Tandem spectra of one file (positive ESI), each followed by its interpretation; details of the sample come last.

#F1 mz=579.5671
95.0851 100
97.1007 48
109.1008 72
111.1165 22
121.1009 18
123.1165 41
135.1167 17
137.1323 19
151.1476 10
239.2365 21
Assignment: Formula candidates: C38H75O3+ (score 0.81, explains 83%). Top candidate: [M+H]+ of C38H74O3. Assuming C38H75O3+: fragments: 239.2365 C16H31O+, 151.1476 C11H19+, 137.1323 C10H17+, 135.1167 C10H15+, 123.1165 C9H15+, 121.1009 C9H13+, 111.1165 C8H15+, 109.1008 C8H13+, 97.1007 C7H13+, 95.0851 C7H11+. Retention 73.4 min.

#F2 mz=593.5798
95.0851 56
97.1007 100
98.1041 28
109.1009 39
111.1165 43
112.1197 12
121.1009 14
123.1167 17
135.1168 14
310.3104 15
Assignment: Low-mass fragments fit 135.1168 C10H15+, 123.1167 C9H15+, 121.1009 C9H13+, 111.1165 C8H15+, 109.1009 C8H13+, 97.1007 C7H13+, 95.0851 C7H11+. Retention 73.0 min.

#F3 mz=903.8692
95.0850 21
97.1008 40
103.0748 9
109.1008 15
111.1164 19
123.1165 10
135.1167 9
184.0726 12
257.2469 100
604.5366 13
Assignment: Ion formula probably C59H115O5+. Retention 74.2 min.
Annotated peaks: 257.2469 = C16H33O2+ | 184.0726 = C9H12O4+• | 135.1167 = C10H15+ | 123.1165 = C9H15+ | 111.1164 = C8H15+ | 109.1008 = C8H13+ | 103.0748 = C5H11O2+ | 97.1008 = C7H13+ | 95.0850 = C7H11+

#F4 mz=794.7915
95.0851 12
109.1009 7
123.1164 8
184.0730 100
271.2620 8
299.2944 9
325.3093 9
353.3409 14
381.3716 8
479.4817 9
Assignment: Low-mass fragments fit 123.1164 C9H15+, 109.1009 C8H13+, 95.0851 C7H11+. Retention 73.5 min.

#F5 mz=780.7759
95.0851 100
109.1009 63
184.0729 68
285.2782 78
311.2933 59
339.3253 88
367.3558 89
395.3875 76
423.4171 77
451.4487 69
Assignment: Low-mass fragments fit 109.1009 C8H13+, 95.0851 C7H11+. Retention 73.2 min.

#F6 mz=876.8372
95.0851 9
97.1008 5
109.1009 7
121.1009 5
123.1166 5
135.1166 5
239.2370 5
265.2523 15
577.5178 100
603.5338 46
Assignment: Low-mass fragments fit 135.1166 C10H15+, 109.1009 C8H13+, 97.1008 C7H13+, 95.0851 C7H11+. Retention 72.7 min.

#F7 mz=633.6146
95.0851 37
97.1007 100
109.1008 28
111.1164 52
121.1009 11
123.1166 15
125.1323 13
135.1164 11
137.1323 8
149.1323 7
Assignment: Formula candidates: C42H81O3+ (score 0.87, explains 98%). Top candidate: [M+H]+ of C42H80O3. Assuming C42H81O3+: assigned ions: 149.1323 C11H17+, 137.1323 C10H17+, 135.1164 C10H15+, 125.1323 C9H17+, 123.1166 C9H15+, 121.1009 C9H13+, 111.1164 C8H15+, 109.1008 C8H13+, 97.1007 C7H13+, 95.0851 C7H11+. Retention 73.9 min.

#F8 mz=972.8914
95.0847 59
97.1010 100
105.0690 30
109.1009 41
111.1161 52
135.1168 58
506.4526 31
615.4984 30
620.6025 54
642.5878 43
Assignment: Ion formula probably C62H118NO6+. Retention 72.9 min.
Annotated peaks: 135.1168 = C10H15+ | 111.1161 = C8H15+ | 109.1009 = C8H13+ | 105.0690 = C8H9+ | 97.1010 = C7H13+ | 95.0847 = C7H11+

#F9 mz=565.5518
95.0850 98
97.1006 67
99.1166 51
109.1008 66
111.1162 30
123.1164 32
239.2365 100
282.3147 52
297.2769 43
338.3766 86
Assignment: Low-mass fragments fit 123.1164 C9H15+, 111.1162 C8H15+, 109.1008 C8H13+, 99.1166 C7H15+, 97.1006 C7H13+, 95.0850 C7H11+. Retention 73.1 min.

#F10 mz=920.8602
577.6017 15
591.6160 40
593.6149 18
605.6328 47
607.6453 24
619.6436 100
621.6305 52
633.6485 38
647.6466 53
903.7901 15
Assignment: Ion formula probably C58H114NO6+. This scan alone may not settle the call. Retention 72.9 min.

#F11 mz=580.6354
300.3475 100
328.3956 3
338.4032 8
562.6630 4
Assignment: Composition C39H82NO+; not identified further. This scan alone may not settle the call. Much of the strong signal is not assigned to this ion. Retention 73.3 min.

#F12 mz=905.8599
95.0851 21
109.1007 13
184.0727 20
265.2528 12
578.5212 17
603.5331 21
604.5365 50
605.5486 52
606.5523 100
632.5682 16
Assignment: Ion formula probably C57H113N2O5+. This scan alone may not settle the call. Retention 73.0 min.

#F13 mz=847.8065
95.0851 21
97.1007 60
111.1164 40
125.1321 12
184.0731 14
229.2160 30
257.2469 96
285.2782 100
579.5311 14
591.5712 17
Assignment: Ion formula probably C55H107O5+. Retention 73.0 min.
Annotated peaks: 591.5712 = C39H75O3+ | 579.5311 = C37H71O4+ | 285.2782 = C18H37O2+ | 257.2469 = C16H33O2+ | 229.2160 = C14H29O2+ | 184.0731 = C9H12O4+• | 125.1321 = C9H17+ | 111.1164 = C8H15+ | 97.1007 = C7H13+ | 95.0851 = C7H11+

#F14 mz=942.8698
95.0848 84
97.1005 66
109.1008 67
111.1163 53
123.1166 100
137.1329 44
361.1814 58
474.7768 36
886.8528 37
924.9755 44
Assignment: Low-mass fragments fit 137.1329 C10H17+, 123.1166 C9H15+, 111.1163 C8H15+, 109.1008 C8H13+, 97.1005 C7H13+, 95.0848 C7H11+. Retention 73.0 min.

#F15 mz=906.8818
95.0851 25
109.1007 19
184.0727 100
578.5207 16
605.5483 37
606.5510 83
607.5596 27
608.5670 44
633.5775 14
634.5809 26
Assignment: Low-mass fragments fit 109.1007 C8H13+, 95.0851 C7H11+. Retention 73.9 min.

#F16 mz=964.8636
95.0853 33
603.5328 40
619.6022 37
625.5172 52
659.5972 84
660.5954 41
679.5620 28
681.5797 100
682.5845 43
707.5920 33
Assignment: Ion formula probably C63H114NO5+. This scan alone may not settle the call. Estimated probability 0.73. Retention 72.7 min.
Annotated peaks: 681.5797 = C45H77O4+ | 679.5620 = C45H75O4+ | 659.5972 = C43H79O4+ | 625.5172 = C41H69O4+ | 619.6022 = C41H79O3+ | 603.5328 = C39H71O4+ | 95.0853 = C7H11+

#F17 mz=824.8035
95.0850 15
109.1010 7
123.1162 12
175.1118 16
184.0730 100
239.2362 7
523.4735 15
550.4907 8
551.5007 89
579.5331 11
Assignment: Low-mass fragments fit 123.1162 C9H15+, 109.1010 C8H13+, 95.0850 C7H11+. Retention 72.8 min.

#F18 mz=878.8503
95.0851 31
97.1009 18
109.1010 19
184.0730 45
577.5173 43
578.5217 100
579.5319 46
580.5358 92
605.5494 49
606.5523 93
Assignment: Low-mass fragments fit 109.1010 C8H13+, 97.1009 C7H13+, 95.0851 C7H11+. Retention 73.3 min.

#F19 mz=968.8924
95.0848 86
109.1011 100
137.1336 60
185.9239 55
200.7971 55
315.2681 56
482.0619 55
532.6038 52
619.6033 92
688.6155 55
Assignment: Ion formula probably C63H118NO5+. This scan alone may not settle the call. Retention 73.4 min.

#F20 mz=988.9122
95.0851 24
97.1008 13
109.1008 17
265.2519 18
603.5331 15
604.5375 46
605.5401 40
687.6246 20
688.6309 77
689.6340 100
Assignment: Ion formula probably C63H120NO6+. What was isolated is the M+2 isotope of that ion. Estimated probability 0.67. Retention 73.2 min.

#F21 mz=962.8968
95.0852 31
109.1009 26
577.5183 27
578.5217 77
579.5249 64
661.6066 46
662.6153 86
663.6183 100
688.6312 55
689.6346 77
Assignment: Ion formula probably C61H118NO6+. What was isolated is the M+2 isotope of that ion. Retention 73.1 min.

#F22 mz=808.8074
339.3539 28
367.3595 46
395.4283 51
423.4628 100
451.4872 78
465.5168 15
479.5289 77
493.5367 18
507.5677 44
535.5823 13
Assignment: Ion formula probably C52H106NO4+. This scan alone may not settle the call. Retention 73.8 min.

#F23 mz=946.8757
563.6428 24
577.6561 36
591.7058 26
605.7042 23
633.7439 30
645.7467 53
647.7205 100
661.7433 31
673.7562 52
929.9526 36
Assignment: Ion formula probably C60H116NO6+. Retention 72.9 min.

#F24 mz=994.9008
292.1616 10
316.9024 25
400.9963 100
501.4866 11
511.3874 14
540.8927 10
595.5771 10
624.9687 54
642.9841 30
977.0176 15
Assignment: Ion formula probably C65H118NO5+. What was isolated is the M+2 isotope of that ion. Retention 73.4 min.

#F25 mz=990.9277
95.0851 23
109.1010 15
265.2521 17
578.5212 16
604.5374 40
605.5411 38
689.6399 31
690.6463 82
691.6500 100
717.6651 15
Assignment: Ion formula probably C63H122NO6+. What was isolated is the M+2 isotope of that ion. Retention 73.7 min.

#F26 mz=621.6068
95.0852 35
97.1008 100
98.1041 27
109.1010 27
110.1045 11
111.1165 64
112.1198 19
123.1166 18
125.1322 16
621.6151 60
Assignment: Low-mass fragments fit 125.1322 C9H17+, 123.1166 C9H15+, 111.1165 C8H15+, 109.1010 C8H13+, 97.1008 C7H13+, 95.0852 C7H11+. Formula candidates: C43H77N2+ (score 0.10, explains 62%). Retention 73.6 min.

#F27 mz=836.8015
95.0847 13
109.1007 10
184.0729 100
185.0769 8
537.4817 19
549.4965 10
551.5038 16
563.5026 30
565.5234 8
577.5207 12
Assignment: Low-mass fragments fit 109.1007 C8H13+, 95.0847 C7H11+. Retention 72.9 min.

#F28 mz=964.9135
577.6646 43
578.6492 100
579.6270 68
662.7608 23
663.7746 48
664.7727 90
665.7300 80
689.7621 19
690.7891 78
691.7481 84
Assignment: Ion formula probably C61H120NO6+. What was isolated is the M+2 isotope of that ion. Retention 73.8 min.

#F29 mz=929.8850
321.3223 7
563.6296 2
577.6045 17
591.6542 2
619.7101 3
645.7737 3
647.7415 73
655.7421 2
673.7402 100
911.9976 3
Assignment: Ion formula probably C61H117O5+. This scan alone may not settle the call. Retention 74.1 min.

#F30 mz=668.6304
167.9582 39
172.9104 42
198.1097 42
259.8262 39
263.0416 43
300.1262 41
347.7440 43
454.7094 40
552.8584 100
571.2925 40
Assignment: Composition C45H82NO2+; not identified further. This scan alone may not settle the call. Retention 73.2 min.

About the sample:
Organism: Homo sapiens
Acquired on: LTQ Orbitrap Velos
Preparation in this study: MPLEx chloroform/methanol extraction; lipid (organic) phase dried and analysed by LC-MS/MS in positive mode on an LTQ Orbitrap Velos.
Method: lipidomics, positive mode
Time: 18 hours
Material: Calu-3 2B4 cells
Treatment: MERS-CoV delta16 mutant infection
Dataset: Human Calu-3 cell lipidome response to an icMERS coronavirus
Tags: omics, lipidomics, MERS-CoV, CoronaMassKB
